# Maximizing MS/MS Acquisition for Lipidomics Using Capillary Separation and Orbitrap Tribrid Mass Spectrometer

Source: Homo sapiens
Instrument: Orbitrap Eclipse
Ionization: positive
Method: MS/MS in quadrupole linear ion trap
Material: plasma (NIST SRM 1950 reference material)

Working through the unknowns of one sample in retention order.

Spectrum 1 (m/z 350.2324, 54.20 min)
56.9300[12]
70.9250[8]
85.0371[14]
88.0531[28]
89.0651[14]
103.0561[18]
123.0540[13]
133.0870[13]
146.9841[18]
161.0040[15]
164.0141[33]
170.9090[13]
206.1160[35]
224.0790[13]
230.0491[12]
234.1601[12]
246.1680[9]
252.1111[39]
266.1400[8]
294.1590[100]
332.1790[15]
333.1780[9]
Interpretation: Ion formula probably C20H32NO4+. Some main peaks are unassigned, so the spectrum may be mixed.

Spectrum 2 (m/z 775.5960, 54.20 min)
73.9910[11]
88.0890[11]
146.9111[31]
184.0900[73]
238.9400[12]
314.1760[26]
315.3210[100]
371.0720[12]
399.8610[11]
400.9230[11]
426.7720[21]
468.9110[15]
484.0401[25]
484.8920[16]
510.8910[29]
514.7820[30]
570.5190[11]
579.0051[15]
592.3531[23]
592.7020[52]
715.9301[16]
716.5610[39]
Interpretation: Ion formula probably C42H84N2O8P+. Some main peaks are unassigned, so the spectrum may be mixed.

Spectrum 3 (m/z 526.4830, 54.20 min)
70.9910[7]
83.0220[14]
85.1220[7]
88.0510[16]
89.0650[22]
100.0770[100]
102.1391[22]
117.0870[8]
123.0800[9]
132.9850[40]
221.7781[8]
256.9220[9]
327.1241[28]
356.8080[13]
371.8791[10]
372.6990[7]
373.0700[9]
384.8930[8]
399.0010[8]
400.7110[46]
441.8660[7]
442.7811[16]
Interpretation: Ion formula probably C32H64NO4+.
